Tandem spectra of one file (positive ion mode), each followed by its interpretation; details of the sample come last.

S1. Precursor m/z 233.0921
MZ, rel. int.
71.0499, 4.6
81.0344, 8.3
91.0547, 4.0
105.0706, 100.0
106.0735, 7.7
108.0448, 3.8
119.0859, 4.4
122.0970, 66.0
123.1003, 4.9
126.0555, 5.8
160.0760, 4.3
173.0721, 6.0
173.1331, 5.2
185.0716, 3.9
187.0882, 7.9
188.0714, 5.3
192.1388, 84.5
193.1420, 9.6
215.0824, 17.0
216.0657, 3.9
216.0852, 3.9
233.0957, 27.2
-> Ion formula probably C12H13N2O3+. RT 14.2 min.

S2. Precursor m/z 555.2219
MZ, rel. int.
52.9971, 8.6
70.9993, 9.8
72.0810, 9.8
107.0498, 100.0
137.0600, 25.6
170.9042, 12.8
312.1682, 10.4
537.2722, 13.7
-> Ion C25H40KO11+, likely [M+K]+ of C25H40O11; structure open. Another ion of the same compound would help confirm this. Estimated probability 0.80. RT 14.2 min.
Fragment ions: 107.0498 = C7H7O+; 137.0600 = C8H9O2+

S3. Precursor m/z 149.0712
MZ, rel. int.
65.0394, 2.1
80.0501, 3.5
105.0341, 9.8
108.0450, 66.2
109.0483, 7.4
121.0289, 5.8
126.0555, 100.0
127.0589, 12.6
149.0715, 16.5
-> Ion formula probably C8H9N2O+. Much of the strong signal is not assigned to this ion. RT 14.2 min.

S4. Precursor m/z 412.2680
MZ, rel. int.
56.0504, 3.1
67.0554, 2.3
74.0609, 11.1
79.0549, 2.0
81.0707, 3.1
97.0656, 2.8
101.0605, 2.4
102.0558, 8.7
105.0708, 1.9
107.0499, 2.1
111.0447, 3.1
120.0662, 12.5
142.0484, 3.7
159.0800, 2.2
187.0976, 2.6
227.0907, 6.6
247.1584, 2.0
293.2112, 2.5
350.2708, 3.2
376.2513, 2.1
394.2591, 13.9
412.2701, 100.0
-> Ion formula probably C20H39NNaO6+. Another ion of the same compound would help confirm this. Estimated probability 0.86. RT 14.2 min.
Fragment ions: 56.0504 = C3H6N+; 67.0554 = C5H7+; 74.0609 = C3H8NO+; 79.0549 = C6H7+; 81.0707 = C6H9+; 97.0656 = C6H9O+; 101.0605 = C5H9O2+; 102.0558 = C4H8NO2+; 105.0708 = C8H9+; 107.0499 = C7H7O+; 111.0447 = C6H7O2+; 120.0662 = C4H10NO3+; 142.0484 = C4H9NNaO3+; 187.0976 = C9H15O4+; 227.0907 = C9H16NaO5+ loss of C11H23NO; 293.2112 = C16H30NaO3+ loss of C4H9NO3; 394.2591 = C20H37NNaO5+ loss of H2O; 412.2701 = C20H39NNaO6+ precursor

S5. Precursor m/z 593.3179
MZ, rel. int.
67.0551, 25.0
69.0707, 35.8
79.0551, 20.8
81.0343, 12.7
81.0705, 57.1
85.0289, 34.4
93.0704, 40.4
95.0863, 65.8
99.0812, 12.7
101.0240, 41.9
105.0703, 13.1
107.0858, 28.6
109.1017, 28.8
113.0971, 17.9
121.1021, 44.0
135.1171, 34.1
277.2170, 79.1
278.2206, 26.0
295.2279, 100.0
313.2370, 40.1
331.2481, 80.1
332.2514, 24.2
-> Ion formula probably C28H49O13+. Estimated probability 0.65. RT 14.3 min.
Fragment ions: 67.0551 = C5H7+; 69.0707 = C5H9+; 79.0551 = C6H7+; 81.0343 = C5H5O+; 81.0705 = C6H9+; 85.0289 = C4H5O2+; 93.0704 = C7H9+; 95.0863 = C7H11+; 99.0812 = C6H11O+; 101.0240 = C4H5O3+; 105.0703 = C8H9+; 107.0858 = C8H11+; 109.1017 = C8H13+; 113.0971 = C7H13O+; 121.1021 = C9H13+; 135.1171 = C10H15+; 277.2170 = C18H29O2+; 295.2279 = C18H31O3+

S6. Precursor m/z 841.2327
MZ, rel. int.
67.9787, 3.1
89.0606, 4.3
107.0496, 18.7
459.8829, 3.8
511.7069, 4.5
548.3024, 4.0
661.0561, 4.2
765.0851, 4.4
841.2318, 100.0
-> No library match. Formula: undetermined. Low-mass fragments fit 107.0496 C7H7O+, 89.0606 C4H9O2+. Possible markers: 89.0606 (polyethylene glycol unit). RT 14.3 min.

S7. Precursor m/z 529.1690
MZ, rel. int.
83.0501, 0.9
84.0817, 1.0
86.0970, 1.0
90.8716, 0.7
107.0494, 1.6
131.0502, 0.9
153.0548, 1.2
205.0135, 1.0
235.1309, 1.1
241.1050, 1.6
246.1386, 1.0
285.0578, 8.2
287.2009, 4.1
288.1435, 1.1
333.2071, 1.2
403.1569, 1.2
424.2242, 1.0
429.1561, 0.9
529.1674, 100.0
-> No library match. Formula: undetermined. Low-mass fragments fit 107.0494 C7H7O+, 86.0970 C5H12N+, 84.0817 C5H10N+, 83.0501 C5H7O+. RT 14.3 min.

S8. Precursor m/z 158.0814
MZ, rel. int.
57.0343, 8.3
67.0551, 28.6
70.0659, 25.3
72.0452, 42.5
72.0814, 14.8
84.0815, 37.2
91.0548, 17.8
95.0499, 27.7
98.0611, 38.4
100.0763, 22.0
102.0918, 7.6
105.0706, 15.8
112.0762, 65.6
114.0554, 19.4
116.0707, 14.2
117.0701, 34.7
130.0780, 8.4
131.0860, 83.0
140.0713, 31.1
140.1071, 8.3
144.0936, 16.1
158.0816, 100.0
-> Ion C7H12NO3+, likely [M+H]+ of C7H11NO3; structure open. Estimated probability 0.75. RT 14.3 min.
Fragment ions: 57.0343 = C3H5O+ loss of C4H7NO2; 67.0551 = C5H7+ loss of C2H5NO3; 70.0659 = C4H8N+ loss of C3H4O3; 72.0452 = C3H6NO+ loss of C4H6O2; 72.0814 = C4H10N+ loss of C3H2O3; 84.0815 = C5H10N+ loss of C2H2O3; 95.0499 = C6H7O+ loss of CH5NO2; 98.0611 = C5H8NO+ loss of C2H4O2; 100.0763 = C5H10NO+ loss of C2H2O2; 102.0918 = C5H12NO+ loss of C2O2; 112.0762 = C6H10NO+ loss of CH2O2; 114.0554 = C5H8NO2+ loss of C2H4O; 116.0707 = C5H10NO2+ loss of C2H2O; 140.0713 = C7H10NO2+ loss of H2O; 158.0816 = C7H12NO3+ precursor

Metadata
Sample origin: Cyrtopodium glutiniferum
Instrument: Q Exactive Plus
Preparation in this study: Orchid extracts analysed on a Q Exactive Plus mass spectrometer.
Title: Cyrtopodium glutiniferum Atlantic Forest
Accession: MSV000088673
